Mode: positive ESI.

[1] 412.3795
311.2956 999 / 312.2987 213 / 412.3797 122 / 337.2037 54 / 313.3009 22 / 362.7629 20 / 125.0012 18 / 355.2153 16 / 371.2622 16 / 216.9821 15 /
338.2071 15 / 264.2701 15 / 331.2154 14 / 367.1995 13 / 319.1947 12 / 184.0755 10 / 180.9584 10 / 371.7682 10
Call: Ion formula probably C25H50NO3+. Another ion of the same compound would help confirm this. Estimated probability 0.71. Retention 7.9 min.
Peaks:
  412.3797: C25H50NO3+ (precursor)
  311.2956: C20H39O2+

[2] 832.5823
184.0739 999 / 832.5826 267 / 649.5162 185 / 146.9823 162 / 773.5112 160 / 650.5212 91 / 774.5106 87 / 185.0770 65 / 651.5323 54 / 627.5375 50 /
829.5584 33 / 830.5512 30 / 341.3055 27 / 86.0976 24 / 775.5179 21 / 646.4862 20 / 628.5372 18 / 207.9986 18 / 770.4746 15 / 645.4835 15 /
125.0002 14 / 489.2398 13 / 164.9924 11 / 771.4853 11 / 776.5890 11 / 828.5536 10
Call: Ion formula probably C46H84NNaO8P+. Class: Glycerophospholipids. Estimated probability 0.61. Retention 8.2 min.
Peaks:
  832.5826: C46H84NNaO8P+ (precursor)
  774.5106: C42H74NNaO8P+
  773.5112: C43H75NaO8P+
  146.9823: C2H5NaO4P+

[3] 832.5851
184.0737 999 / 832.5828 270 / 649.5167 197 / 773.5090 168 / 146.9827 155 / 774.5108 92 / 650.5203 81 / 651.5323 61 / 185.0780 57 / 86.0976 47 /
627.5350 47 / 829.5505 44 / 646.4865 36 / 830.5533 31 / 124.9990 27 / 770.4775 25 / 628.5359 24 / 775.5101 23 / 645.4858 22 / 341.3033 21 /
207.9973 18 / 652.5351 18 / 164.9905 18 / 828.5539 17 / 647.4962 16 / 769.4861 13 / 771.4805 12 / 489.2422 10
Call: Ion formula probably C46H84NNaO8P+. Class: Glycerophospholipids. Estimated probability 0.61. Retention 8.3 min.
Peaks:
  832.5828: C46H84NNaO8P+ (precursor)
  774.5108: C42H74NNaO8P+
  773.5090: C43H75NaO8P+
  146.9827: C2H5NaO4P+
  86.0976: C5H12N+

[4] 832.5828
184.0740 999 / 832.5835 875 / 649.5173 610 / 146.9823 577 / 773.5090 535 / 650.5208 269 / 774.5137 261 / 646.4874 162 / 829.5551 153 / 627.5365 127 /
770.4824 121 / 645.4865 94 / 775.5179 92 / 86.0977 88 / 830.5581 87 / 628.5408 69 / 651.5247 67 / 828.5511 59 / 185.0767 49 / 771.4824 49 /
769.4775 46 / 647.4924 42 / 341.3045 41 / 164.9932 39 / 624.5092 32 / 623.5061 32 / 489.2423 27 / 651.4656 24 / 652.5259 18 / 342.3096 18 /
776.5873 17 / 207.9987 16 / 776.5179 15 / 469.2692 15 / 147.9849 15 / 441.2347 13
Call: Ion formula probably C46H84NNaO8P+. Estimated probability 0.61. Retention 8.4 min.
Peaks:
  832.5835: C46H84NNaO8P+ (precursor)
  773.5090: C43H75NaO8P+
  628.5408: C35H76NNaO4P+
  341.3045: C21H41O3+
  146.9823: C2H5NaO4P+

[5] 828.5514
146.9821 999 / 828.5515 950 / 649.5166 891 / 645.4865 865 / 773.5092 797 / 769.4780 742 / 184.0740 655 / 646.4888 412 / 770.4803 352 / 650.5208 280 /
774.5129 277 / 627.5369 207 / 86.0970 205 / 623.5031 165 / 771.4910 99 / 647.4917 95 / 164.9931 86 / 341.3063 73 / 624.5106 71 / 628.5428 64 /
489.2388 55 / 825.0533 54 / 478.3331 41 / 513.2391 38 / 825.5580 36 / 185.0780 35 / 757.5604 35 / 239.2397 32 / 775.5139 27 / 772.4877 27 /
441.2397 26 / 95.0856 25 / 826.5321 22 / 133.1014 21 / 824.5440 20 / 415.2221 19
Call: Ion formula probably C46H80NNaO8P+. Estimated probability 0.53. Retention 8.5 min.
Peaks:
  828.5515: C46H80NNaO8P+ (precursor)
  773.5092: C43H75NaO8P+
  769.4780: C43H71NaO8P+
  489.2388: C25H39NaO6P+
  341.3063: C21H41O3+
  164.9931: C2H7NaO5P+
  146.9821: C2H5NaO4P+
  86.0970: C5H12N+

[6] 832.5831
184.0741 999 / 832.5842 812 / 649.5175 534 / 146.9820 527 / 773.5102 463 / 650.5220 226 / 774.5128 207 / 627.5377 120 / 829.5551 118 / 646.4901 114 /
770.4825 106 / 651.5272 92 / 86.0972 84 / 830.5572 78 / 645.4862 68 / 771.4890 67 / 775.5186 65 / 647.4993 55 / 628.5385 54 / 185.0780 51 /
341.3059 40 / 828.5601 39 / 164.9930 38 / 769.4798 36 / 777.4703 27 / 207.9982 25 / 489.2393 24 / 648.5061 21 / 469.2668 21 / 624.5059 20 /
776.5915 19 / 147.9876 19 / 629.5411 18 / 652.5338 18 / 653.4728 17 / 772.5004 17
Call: Ion formula probably C46H84NNaO8P+. Class: Glycerophospholipids. Estimated probability 0.61. Retention 8.9 min.
Peaks:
  832.5842: C46H84NNaO8P+ (precursor)
  773.5102: C43H75NaO8P+
  627.5377: C41H71O4+
  146.9820: C2H5NaO4P+
  86.0972: C5H12N+

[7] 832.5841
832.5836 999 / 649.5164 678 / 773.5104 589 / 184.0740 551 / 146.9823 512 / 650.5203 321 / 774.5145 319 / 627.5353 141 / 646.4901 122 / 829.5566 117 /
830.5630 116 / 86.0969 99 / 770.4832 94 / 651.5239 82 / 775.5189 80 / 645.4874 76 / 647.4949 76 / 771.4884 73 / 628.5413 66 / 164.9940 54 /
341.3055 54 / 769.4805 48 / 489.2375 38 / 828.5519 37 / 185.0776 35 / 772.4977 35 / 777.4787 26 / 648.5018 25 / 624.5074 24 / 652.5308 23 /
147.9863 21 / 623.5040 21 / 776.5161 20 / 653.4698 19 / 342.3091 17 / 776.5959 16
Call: Ion formula probably C46H84NNaO8P+. Estimated probability 0.61. Retention 8.9 min.
Peaks:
  832.5836: C46H84NNaO8P+ (precursor)
  773.5104: C43H75NaO8P+
  489.2375: C25H39NaO6P+
  341.3055: C21H41O3+
  146.9823: C2H5NaO4P+
  86.0969: C5H12N+

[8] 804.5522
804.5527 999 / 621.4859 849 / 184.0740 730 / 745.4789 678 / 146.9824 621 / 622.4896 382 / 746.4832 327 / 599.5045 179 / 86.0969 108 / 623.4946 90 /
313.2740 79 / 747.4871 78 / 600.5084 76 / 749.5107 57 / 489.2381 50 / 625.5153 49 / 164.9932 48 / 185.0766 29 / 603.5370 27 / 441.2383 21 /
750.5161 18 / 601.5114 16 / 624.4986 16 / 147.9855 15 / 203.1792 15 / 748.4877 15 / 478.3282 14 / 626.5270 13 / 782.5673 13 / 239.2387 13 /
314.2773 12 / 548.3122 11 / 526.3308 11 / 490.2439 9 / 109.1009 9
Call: A weak lead: PC 36:4, C44H80NO8P, [M+Na]+. Estimated probability 0.61. Retention 8.9 min.
Peaks:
  804.5527: C44H80NNaO8P+ (precursor)
  745.4789: C41H71NaO8P+
  489.2381: C25H39NaO6P+
  313.2740: C19H37O3+
  164.9932: C2H7NaO5P+
  146.9824: C2H5NaO4P+
  86.0969: C5H12N+

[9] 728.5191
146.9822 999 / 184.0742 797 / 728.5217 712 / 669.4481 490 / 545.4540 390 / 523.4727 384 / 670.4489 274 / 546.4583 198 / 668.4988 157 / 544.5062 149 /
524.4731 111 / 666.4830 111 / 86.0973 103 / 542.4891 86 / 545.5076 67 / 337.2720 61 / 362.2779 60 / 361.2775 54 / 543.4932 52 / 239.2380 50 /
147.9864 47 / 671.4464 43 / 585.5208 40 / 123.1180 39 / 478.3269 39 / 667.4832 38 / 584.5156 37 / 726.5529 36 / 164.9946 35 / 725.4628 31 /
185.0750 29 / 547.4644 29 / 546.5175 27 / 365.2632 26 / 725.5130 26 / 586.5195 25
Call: Ion C38H76NNaO8P+, likely [M+Na]+ of C38H76NO8P; structure open. Class: Glycerophospholipids. Estimated probability 0.74. Retention 8.9 min.
Peaks:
  728.5217: C38H76NNaO8P+ (precursor)
  669.4481: C35H67NaO8P+
  668.4988: C36H72NNaO6P+
  666.4830: C36H70NNaO6P+
  585.5208: C37H70NaO3+
  545.4540: C33H62NaO4+
  544.5062: C34H67NNaO2+
  543.4932: C33H68O3P+
  337.2720: C19H38NaO3+
  239.2380: C16H31O+
  146.9822: C2H5NaO4P+
  86.0973: C5H12N+

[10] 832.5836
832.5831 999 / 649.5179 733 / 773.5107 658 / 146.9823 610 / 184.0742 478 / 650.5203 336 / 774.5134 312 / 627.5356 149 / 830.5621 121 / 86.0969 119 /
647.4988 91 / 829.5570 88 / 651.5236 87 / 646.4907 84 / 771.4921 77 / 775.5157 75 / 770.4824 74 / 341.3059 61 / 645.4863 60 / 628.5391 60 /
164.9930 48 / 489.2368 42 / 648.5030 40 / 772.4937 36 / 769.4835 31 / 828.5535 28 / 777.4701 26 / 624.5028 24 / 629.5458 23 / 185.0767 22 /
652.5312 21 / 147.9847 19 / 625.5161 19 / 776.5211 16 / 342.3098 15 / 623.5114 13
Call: Ion formula probably C46H84NNaO8P+. Class: Glycerophospholipids. Estimated probability 0.61. Retention 9.0 min.
Peaks:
  832.5831: C46H84NNaO8P+ (precursor)
  773.5107: C43H75NaO8P+
  489.2368: C25H39NaO6P+
  341.3059: C21H41O3+
  164.9930: C2H7NaO5P+
  146.9823: C2H5NaO4P+
  86.0969: C5H12N+

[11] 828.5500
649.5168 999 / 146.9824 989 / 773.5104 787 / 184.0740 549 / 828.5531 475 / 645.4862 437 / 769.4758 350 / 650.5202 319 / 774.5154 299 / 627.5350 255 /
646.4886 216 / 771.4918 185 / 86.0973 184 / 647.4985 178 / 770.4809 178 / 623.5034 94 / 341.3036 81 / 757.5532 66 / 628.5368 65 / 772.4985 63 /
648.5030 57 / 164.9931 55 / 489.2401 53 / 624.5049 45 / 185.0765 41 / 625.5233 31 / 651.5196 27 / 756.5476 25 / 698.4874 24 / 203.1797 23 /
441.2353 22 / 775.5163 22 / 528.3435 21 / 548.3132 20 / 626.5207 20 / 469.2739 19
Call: Ion formula probably C46H80NNaO8P+. Estimated probability 0.53. Retention 9.0 min.
Peaks:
  828.5531: C46H80NNaO8P+ (precursor)
  164.9931: C2H7NaO5P+
  146.9824: C2H5NaO4P+
  86.0973: C5H12N+

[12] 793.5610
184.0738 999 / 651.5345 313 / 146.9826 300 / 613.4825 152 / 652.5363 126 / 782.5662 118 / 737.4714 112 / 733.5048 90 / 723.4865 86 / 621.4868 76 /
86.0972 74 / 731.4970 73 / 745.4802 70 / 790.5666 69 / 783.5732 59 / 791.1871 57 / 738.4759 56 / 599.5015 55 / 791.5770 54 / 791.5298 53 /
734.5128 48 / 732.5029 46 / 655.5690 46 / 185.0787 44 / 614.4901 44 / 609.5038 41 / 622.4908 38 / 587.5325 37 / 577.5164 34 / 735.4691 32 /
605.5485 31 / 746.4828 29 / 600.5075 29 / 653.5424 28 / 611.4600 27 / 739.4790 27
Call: Ion formula probably C45H79NO8P+. The selected precursor is its M+1 isotope peak. Estimated probability 0.67. Retention 9.0 min.

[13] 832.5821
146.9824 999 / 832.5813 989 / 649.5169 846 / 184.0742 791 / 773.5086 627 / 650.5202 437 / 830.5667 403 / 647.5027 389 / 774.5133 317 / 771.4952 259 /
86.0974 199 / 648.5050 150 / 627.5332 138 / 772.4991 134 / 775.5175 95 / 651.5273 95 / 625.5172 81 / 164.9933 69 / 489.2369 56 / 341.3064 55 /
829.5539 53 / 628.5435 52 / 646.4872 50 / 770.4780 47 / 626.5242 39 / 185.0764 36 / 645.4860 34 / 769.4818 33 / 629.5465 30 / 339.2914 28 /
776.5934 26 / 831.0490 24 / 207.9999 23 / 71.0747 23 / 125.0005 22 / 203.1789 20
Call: Ion formula probably C46H84NNaO8P+. Class: Glycerophospholipids. Estimated probability 0.61. Retention 9.1 min.
Peaks:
  832.5813: C46H84NNaO8P+ (precursor)
  773.5086: C43H75NaO8P+
  627.5332: C39H72NaO4+
  489.2369: C25H39NaO6P+
  341.3064: C21H41O3+
  164.9933: C2H7NaO5P+
  146.9824: C2H5NaO4P+
  86.0974: C5H12N+

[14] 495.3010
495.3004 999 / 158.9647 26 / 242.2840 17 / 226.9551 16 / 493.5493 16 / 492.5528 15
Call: The ion is C29H45NaO3P+. Another ion of the same compound would help confirm this. Retention 9.2 min.

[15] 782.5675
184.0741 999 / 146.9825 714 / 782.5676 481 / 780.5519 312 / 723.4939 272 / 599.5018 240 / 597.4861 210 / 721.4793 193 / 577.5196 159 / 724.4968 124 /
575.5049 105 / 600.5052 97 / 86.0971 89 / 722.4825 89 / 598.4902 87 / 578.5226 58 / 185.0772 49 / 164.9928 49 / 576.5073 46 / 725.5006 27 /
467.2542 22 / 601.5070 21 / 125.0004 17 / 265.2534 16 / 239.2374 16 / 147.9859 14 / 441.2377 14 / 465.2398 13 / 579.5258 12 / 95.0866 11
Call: Ion formula probably C42H82NNaO8P+. Class: Glycerophospholipids. Estimated probability 0.86. Retention 9.4 min.
Peaks:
  782.5676: C42H82NNaO8P+ (precursor)
  723.4939: C39H73NaO8P+
  599.5018: C37H68NaO4+
  164.9928: C2H7NaO5P+
  146.9825: C2H5NaO4P+
  86.0971: C5H12N+

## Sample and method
Sample origin: Mus musculus
Acquired on: impact
Preparation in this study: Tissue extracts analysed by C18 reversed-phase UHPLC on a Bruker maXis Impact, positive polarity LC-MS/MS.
Material: cervix
Method: C18 RP-UHPLC positive maXis Impact
Accession: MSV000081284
